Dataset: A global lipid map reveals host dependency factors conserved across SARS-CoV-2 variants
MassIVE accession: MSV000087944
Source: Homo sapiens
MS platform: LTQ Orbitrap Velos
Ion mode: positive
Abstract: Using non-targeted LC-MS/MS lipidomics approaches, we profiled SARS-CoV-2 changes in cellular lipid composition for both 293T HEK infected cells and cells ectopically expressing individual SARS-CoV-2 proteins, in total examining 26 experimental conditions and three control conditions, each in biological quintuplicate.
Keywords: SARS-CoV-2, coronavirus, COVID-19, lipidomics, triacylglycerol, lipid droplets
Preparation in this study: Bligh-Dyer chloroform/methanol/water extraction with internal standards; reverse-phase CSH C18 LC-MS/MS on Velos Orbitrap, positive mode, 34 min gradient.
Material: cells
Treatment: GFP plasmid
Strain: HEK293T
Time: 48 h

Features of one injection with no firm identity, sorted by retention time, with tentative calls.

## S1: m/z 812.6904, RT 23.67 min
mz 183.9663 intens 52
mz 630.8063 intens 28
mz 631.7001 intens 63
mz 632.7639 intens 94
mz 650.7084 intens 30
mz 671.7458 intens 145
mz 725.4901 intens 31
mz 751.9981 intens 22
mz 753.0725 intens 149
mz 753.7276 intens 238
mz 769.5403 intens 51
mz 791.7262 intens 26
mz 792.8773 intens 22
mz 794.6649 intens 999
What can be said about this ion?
Best ion formula, uncertain: C48H92NO8+. What was isolated is the M+2 isotope of that ion. Confidence 0.68.

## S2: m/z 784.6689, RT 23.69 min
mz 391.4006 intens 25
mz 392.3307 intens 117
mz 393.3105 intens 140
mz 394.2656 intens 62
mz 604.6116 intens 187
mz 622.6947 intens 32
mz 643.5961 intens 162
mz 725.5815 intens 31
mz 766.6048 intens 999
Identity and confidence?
Best ion formula, uncertain: C46H90NO8+. Some main peaks are unassigned, so the spectrum may be mixed.

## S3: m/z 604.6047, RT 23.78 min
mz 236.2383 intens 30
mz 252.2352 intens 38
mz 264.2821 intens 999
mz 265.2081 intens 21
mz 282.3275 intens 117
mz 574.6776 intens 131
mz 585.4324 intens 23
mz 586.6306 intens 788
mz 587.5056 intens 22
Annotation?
Composition C40H78NO2+; not identified further. A better scan would help confirm this.

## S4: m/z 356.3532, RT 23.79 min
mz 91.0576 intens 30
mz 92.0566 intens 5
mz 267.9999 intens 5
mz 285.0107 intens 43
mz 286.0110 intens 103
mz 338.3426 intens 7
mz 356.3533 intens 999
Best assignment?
Composition C22H46NO2+; not identified further. A better scan would help confirm this.

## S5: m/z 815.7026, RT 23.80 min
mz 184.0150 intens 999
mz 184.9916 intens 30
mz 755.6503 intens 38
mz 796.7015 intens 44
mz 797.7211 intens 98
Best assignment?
Best ion formula, uncertain: C47H96N2O6P+.

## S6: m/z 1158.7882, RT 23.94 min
mz 996.8068 intens 999 C56H111NNaO11+
mz 997.7816 intens 577
Annotation?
Best ion formula, uncertain: C60H113NNaO18+. This ion alone may not settle the call. Confidence 0.69.

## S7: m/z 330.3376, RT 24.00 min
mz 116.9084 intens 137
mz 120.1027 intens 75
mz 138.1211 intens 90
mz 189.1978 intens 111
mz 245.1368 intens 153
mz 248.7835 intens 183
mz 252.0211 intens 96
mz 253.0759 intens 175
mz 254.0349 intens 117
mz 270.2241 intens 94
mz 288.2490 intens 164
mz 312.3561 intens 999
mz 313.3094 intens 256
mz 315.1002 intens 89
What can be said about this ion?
Composition C20H44NO2+; not identified further. Some main peaks are unassigned, so the spectrum may be mixed.

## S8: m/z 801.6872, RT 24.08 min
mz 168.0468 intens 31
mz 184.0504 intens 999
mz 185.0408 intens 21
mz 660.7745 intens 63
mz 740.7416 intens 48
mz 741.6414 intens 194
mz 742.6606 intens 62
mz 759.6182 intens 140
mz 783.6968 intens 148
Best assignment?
Likely the lipid SM 41:1;O2 (C46H93N2O6P, [M+H]+). A better scan would help confirm this. Confidence 0.81.

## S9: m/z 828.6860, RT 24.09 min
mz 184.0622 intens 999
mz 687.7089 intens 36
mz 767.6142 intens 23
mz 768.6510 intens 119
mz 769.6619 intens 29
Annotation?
Best ion formula, uncertain: C48H95NO7P+. A better scan would help confirm this.

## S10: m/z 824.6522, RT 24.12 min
mz 146.9825 intens 669 C2H5NaO4P+
mz 184.0743 intens 65
mz 619.6051 intens 457 C41H79O3+
mz 640.6029 intens 156
mz 641.5917 intens 310
mz 764.5928 intens 68 C43H84NNaO6P+ loss of C3H8O
mz 765.5808 intens 999 C43H83NaO7P+ loss of C3H9N
mz 824.6568 intens 117 C46H92NNaO7P+ precursor
Which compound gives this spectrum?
Best ion formula, uncertain: C46H92NNaO7P+. Class: Glycerophospholipids. Confidence 0.64.

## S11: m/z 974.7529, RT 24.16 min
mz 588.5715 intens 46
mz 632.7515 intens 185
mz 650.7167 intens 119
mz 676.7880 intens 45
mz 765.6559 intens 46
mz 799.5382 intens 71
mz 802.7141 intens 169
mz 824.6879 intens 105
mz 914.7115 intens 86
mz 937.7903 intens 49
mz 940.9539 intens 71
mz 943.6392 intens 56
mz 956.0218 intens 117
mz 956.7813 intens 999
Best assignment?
Best ion formula, uncertain: C54H104NO13+. A better scan would help confirm this.

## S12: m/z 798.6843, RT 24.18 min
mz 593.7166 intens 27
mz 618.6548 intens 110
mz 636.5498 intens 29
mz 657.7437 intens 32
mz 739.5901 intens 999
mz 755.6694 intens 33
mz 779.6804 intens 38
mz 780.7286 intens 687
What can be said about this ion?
Best ion formula, uncertain: C47H92NO8+. A better scan would help confirm this.

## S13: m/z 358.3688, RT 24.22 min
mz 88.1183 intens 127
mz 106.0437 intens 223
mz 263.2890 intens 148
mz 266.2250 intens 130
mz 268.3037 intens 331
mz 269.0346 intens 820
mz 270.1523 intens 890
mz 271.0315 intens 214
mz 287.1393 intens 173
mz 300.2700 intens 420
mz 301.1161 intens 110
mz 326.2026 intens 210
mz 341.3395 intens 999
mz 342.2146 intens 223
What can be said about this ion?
Composition C22H48NO2+; not identified further.

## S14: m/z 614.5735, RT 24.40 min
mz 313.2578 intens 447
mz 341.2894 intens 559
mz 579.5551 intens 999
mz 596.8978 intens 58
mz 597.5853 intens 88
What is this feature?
Best ion formula, uncertain: C37H76NO5+.

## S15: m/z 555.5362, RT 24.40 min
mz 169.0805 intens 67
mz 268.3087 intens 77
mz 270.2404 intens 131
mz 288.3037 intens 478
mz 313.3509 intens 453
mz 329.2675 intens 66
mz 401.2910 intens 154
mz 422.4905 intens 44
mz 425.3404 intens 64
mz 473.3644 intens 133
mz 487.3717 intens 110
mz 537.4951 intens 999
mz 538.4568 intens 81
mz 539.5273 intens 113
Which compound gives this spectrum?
Best ion formula, uncertain: C35H71O4+. This ion alone may not settle the call. Some main peaks are unassigned, so the spectrum may be mixed.
